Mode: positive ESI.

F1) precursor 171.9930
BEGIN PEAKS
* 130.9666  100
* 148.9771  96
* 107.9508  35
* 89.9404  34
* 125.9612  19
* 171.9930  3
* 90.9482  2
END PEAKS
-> Likely inorganic or metal-containing ion. (p = 0.80). Elutes at 20 s.

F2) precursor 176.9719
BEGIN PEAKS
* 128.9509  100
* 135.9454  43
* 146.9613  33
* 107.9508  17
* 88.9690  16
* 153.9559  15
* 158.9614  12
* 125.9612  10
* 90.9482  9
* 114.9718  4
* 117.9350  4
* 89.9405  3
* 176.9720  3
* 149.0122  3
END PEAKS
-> Likely inorganic or metal-containing ion. (p = 0.80). Elutes at 20 s.

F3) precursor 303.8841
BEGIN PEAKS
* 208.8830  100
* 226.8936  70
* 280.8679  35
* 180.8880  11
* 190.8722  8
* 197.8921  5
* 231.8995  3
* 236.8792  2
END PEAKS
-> Likely inorganic or metal-containing ion. (p = 0.80). Elutes at 25 s.

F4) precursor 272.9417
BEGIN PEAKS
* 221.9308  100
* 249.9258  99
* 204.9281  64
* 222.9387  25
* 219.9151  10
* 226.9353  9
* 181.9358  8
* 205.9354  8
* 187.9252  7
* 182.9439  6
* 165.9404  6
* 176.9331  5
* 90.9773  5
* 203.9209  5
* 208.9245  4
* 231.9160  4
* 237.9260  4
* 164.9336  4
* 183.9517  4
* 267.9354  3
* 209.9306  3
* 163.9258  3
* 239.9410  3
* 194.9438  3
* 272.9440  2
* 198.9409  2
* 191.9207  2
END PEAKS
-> Likely inorganic or metal-containing ion. (p = 0.80). Elutes at 31 s.

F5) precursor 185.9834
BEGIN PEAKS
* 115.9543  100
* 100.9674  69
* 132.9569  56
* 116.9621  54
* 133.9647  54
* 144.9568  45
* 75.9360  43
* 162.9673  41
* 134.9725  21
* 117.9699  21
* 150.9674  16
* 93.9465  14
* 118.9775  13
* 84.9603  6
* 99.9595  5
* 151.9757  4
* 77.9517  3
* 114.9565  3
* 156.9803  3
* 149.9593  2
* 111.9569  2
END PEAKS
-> Likely inorganic or metal-containing ion. (p = 0.80). Elutes at 31 s.

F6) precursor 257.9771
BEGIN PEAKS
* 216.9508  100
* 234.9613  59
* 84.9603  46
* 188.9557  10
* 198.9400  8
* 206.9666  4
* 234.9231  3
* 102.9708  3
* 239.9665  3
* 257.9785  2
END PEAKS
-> Likely inorganic or metal-containing ion. (p = 0.80). Elutes at 32 s.

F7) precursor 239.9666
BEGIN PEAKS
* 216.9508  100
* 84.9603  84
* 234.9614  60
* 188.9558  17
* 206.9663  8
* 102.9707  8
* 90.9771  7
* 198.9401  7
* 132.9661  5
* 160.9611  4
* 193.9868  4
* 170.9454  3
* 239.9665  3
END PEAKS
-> Likely inorganic or metal-containing ion. (p = 0.80). Elutes at 32 s.

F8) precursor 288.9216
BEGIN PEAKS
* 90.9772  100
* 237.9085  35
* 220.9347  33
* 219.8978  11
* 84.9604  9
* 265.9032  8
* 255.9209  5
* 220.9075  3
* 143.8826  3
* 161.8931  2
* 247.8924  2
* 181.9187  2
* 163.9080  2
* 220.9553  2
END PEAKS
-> Likely inorganic or metal-containing ion. (p = 0.80). Elutes at 33 s.

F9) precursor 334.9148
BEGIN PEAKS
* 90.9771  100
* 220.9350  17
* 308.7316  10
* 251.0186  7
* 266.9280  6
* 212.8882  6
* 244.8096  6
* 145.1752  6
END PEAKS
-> Likely inorganic or metal-containing ion. This scan alone may not settle the call. (p = 0.78). Elutes at 33 s.

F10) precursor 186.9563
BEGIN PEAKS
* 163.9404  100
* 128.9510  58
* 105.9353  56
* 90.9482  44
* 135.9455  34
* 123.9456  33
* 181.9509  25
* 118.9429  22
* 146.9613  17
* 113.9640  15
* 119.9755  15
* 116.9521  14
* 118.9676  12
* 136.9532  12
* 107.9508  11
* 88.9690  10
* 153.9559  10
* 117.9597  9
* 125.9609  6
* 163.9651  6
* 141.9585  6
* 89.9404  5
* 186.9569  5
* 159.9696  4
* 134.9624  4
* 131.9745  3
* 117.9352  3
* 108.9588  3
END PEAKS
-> Likely inorganic or metal-containing ion. (p = 0.80). Elutes at 35 s.

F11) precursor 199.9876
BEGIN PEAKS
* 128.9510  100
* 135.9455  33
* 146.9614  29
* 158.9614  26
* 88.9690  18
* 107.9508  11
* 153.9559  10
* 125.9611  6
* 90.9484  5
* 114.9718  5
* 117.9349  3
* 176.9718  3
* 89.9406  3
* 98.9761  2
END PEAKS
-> Likely inorganic or metal-containing ion. (p = 0.80). Elutes at 36 s.

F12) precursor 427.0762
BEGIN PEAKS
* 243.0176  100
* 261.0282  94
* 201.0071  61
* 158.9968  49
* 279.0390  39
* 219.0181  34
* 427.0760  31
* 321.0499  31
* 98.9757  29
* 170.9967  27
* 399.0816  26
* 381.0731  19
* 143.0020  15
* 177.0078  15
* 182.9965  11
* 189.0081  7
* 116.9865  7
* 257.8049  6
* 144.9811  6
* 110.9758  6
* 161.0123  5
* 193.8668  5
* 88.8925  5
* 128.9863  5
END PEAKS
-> Likely metal adduct ion. (p = 0.58). Elutes at 38 s.

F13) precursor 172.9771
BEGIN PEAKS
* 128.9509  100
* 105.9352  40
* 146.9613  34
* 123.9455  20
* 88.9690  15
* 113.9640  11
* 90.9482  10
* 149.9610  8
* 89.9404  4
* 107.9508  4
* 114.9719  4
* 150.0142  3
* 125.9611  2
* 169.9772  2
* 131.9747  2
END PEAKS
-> Likely inorganic or metal-containing ion. (p = 0.80). Elutes at 43 s.

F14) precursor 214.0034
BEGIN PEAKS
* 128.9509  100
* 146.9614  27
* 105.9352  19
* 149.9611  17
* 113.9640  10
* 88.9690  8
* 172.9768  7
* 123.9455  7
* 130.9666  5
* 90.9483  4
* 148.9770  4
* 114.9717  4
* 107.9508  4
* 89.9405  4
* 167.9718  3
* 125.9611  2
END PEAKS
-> Likely inorganic or metal-containing ion. (p = 0.80). Elutes at 44 s.

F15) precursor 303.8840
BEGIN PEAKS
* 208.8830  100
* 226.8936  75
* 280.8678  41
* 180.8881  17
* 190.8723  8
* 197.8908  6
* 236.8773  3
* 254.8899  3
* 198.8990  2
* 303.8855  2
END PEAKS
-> Likely inorganic or metal-containing ion. (p = 0.80). Elutes at 45 s.

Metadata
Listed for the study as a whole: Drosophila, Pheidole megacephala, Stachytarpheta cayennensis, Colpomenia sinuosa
Instrument: Q Exactive
Preparation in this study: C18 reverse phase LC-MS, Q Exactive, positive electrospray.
Extract: methanol-water (7:3)
Latitude and longitude as deposited: 21.62 N, 158.01 W
Method: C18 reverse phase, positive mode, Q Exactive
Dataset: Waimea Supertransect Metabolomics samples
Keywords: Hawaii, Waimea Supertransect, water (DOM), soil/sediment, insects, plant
